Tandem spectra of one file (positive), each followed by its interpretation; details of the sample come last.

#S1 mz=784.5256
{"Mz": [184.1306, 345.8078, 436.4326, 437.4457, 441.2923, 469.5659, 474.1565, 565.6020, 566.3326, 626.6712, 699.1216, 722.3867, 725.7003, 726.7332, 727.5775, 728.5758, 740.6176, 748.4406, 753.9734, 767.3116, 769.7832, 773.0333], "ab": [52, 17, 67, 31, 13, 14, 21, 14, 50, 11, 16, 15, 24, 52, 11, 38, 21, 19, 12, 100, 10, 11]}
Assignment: Ion formula probably C48H70N3O6+. Another ion of the same compound would help confirm this. Much of the strong signal is not assigned to this ion. RT 14.5 min.

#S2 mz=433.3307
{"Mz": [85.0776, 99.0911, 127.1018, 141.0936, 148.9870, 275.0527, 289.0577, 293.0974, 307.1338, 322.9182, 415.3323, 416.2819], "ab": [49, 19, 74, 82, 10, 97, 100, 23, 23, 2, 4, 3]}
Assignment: Ion formula probably C27H45O4+. A better scan would help confirm this. Much of the strong signal is not assigned to this ion. RT 14.5 min.

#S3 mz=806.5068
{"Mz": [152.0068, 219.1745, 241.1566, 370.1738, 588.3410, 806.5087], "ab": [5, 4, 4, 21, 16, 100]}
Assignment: Tentatively CC(C)Cc1cc(Cn2c(=O)n(Cc3cc(CC(C)C)c(O)c(C(C)(C)C)c3)c(=O)n(Cc3cc(CC(C)C)c(O)c(C(C)(C)C)c3)c2=O)cc(C(C)(C)C)c1O or a related isomer (C48H69N3O6, [M+Na]+). Likely class: Benzene and substituted derivatives. RT 14.6 min.
Peak assignments: m/z 806.5087 precursor | m/z 370.1738 C18H25N3NaO4+ | m/z 241.1566 C15H22NaO+ | m/z 219.1745 C15H23O+ | m/z 152.0068 C3H3N3NaO3+
Structure candidates for C48H69N3O6 [M+Na]+, most likely first: Irganox 3114, CC(C)(C)c1cc(Cn2c(=O)n(Cc3cc(C(C)(C)C)c(O)c(C(C)(C)C)c3)c(=O)n(Cc3cc(C(C)(C)C)c(O)c(C(C)(C)C)c3)c2=O)cc(C(C)(C)C)c1O 0.30 | CC(C)Cc1cc(Cn2c(=O)n(Cc3cc(CC(C)C)c(O)c(C(C)(C)C)c3)c(=O)n(Cc3cc(CC(C)C)c(O)c(C(C)(C)C)c3)c2=O)cc(C(C)(C)C)c1O 0.03 | none of these 0.67

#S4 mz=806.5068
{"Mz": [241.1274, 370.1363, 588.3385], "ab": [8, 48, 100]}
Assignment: Likely formula C48H69N3O6 ([M+Na]+, ion C48H69N3NaO6+). Likely class: Benzene and substituted derivatives. A better scan would help confirm this. RT 14.6 min.
Peak assignments: m/z 588.3385 C33H47N3NaO5+ | m/z 370.1363 C17H21N3NaO5+
Structure candidates for C48H69N3O6 [M+Na]+, most likely first: Irganox 3114, CC(C)(C)c1cc(Cn2c(=O)n(Cc3cc(C(C)(C)C)c(O)c(C(C)(C)C)c3)c(=O)n(Cc3cc(C(C)(C)C)c(O)c(C(C)(C)C)c3)c2=O)cc(C(C)(C)C)c1O 0.30 | none of these 0.70

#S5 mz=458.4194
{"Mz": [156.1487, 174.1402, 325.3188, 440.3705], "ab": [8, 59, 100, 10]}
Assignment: Ion formula C27H56NO4+; adduct and structure open. A better scan would help confirm this. RT 14.6 min.

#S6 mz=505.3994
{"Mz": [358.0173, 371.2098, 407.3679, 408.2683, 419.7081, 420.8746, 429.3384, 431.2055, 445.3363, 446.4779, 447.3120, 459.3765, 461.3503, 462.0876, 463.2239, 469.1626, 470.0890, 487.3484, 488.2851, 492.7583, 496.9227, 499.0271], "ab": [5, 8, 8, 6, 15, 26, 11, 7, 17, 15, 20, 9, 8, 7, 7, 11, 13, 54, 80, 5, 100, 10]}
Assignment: Ion formula probably C30H53N2O4+. A better scan would help confirm this. Much of the strong signal is not assigned to this ion. RT 14.8 min.

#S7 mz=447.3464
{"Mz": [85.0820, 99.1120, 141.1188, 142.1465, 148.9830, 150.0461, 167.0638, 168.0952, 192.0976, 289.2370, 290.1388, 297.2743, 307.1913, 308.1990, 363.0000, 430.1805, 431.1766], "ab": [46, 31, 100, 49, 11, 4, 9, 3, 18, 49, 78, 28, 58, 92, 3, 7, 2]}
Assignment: Ion formula probably C28H47O4+. Much of the strong signal is not assigned to this ion. RT 14.8 min.

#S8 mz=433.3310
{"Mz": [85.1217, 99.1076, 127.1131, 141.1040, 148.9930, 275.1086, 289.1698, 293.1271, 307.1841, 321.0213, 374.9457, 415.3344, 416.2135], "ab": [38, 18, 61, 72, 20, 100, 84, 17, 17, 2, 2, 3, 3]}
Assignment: Ion formula probably C27H45O4+. A better scan would help confirm this. Much of the strong signal is not assigned to this ion. RT 14.9 min.

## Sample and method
Instrument: LTQ Velos ETD
Run type: pooled QC
Method: LC-MS/MS lipidomics, positive mode
Title: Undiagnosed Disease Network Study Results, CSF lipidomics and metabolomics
